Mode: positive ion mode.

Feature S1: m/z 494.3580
[494.3586,100] C25H53NO6P+ precursor
[322.3434,20]
[476.3517,10] C25H51NO5P+ loss of H2O
[340.3568,9] C22H46NO+
[420.3231,3] C22H47NO4P+ loss of C3H6O2
[420.3413,1]
[476.2203,1]
[477.2919,1]
[476.2503,1]
[102.1323,1]
[142.0190,1]
[477.4585,1]
[155.0135,1]
-> Ion formula C25H53NO6P+; adduct and structure open. Observed at 3.7 min.

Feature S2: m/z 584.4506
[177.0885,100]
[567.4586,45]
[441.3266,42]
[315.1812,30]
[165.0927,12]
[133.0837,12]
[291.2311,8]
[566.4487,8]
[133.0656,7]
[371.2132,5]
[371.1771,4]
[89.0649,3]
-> Ion formula C33H62NO7+; adduct and structure open. A better scan would help confirm this. Observed at 4.5 min.

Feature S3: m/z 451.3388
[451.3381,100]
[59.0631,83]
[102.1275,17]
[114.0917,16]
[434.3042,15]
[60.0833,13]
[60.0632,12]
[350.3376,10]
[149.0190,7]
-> Small ions: 114.0917 C6H12NO+, 102.1275 C6H16N+. No formula scored well. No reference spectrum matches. Observed at 4.5 min.

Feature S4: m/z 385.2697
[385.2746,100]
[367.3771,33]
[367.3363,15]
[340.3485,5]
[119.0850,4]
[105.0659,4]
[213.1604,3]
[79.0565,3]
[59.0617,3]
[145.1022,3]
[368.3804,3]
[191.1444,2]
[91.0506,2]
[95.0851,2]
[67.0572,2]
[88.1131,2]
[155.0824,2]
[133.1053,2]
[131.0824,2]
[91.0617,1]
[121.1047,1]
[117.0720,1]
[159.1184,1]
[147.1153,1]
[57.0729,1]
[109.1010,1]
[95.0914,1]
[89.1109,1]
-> Small ions: 119.0850 C9H11+, 95.0851 C7H11+. No formula scored well. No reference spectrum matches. Observed at 4.6 min.

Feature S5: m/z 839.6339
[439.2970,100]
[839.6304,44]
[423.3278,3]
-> Tentatively the lipid MG 22:3 (C25H44O4, [2M+Na]+). Another ion of the same compound would help confirm this. Observed at 3.8 min.

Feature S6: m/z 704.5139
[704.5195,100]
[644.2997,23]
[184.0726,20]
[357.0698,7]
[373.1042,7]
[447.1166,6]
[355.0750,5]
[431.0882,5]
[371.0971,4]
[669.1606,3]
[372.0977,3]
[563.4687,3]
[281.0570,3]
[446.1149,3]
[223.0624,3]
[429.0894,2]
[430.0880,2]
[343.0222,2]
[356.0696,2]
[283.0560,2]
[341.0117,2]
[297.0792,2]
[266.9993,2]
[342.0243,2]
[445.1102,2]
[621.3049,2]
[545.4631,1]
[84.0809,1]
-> Best ion formula, uncertain: C38H73NO8P+. The selected precursor is its M+2 isotope peak. Observed at 4.7 min.

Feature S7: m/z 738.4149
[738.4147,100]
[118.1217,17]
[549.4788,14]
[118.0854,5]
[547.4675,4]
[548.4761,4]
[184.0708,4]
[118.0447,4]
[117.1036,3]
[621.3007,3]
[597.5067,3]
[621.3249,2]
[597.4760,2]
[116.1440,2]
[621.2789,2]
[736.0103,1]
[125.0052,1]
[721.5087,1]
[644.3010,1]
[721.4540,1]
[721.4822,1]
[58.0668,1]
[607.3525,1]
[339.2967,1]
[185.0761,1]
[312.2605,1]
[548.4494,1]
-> Small ions: 118.1217 C6H16NO+, 118.0854 C5H12NO2+, 116.1440 C7H18N+. No formula scored well. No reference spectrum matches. Observed at 4.7 min.

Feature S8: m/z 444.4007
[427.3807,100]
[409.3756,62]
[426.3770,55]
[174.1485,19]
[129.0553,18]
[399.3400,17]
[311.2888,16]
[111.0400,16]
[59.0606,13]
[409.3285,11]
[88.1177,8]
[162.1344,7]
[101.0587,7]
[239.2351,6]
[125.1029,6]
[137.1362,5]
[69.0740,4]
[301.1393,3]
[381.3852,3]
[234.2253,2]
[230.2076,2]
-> Small ions: 129.0553 C6H9O3+, 59.0606 C2H7N2+. No formula scored well. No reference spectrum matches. Observed at 4.6 min.

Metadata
Source: Homo sapiens
Study design: Lipidomics of HuH-7_Lok liver cells with stable overexpression of NAFLD-associated genes (TM6SF2 wild type and E167K variant) or antisense knockdown, grown in delipidated serum medium and loaded with oleic acid. The design compares variant and wild-type overexpression with vector controls, and knockdown with scrambled controls.
Dose: 200 uM
Treatment: BSA-oleic acid
Time: 24 hours
Method: positive mode QTOF
Medium: delipidated serum DMEM
Strain: HuH-7_Lok
Genotype: LOC antisense knockdown
Material: cells
Title: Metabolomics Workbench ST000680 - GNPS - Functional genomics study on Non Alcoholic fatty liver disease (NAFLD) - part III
Keywords: Metabolomics Workbench, ST000680, MS analysis
